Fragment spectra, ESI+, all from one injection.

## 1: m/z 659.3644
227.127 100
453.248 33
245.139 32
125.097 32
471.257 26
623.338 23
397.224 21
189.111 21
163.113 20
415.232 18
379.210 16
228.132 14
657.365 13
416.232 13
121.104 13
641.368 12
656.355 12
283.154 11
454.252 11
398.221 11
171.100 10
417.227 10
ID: Low-mass fragments fit 125.097 C8H13O+. No confident formula. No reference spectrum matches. RT 5.2 min.

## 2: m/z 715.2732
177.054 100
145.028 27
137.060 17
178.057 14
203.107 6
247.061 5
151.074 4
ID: Tentative composition C40H43O12+. RT 5.2 min.

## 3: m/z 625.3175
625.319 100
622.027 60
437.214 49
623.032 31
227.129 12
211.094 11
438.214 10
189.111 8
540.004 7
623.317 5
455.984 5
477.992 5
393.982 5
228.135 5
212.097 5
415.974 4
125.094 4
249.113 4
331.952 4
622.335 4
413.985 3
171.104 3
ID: Fragment formulas: 437.214 C21H34NaO8+, 227.129 C12H19O4+. Ion formula C30H50NaO12+; adduct and structure open. RT 5.3 min.

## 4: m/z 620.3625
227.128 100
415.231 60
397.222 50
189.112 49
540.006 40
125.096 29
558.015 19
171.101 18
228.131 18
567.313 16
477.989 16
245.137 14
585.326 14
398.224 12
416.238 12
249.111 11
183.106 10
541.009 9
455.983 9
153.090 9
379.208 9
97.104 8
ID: Mass differences fit H2O + NH3 to 585.326. Peaks explained: 415.231 C21H35O8+, 227.128 C12H19O4+. Tentative composition C30H54NO12+. RT 5.3 min.

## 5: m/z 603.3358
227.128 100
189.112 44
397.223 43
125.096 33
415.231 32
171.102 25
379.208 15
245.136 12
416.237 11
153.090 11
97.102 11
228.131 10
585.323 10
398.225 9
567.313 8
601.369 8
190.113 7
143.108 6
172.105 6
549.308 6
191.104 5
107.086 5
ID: Fragments: 397.223 C21H33O7+, 227.128 C12H19O4+, 189.112 C9H17O4+, 125.096 C8H13O+. Tentative composition C30H51O12+. RT 5.3 min.

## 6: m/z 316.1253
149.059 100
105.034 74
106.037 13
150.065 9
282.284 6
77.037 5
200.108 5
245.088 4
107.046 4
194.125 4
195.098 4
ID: No confident formula. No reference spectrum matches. RT 5.4 min.

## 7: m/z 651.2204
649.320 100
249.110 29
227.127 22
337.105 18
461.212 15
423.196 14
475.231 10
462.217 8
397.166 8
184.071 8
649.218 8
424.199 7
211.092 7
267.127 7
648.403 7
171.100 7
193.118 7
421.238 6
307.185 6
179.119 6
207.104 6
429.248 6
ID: Ion formula C36H36NaO10+; adduct and structure open. This scan alone may not settle the call. RT 5.4 min.

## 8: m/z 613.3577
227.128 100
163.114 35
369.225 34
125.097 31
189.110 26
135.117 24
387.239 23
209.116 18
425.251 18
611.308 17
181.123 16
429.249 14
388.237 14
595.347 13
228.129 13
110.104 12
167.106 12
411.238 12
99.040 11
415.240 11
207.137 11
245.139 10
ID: Mass differences fit H2O to 595.347. Fragment formulas: 369.225 C20H33O6+, 227.128 C12H19O4+, 135.117 C10H15+, 125.097 C8H13O+. Tentative composition C32H53O11+. RT 5.5 min.

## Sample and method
Species: Homo sapiens
MS platform: maXis
Study design: Skin swab metabolomics from transplant recipients on immunosuppressant therapy. Swabs were taken from face, hand and axilla at two visits (clinic ). The design supports comparing body sites within the same subjects.
Side: Left
Material: face skin swab
Method: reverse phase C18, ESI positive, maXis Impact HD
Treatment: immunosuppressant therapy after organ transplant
Time: lab visit
Extract: methanol 100%
Clinical group: transplant recipients, chronic illness
Title: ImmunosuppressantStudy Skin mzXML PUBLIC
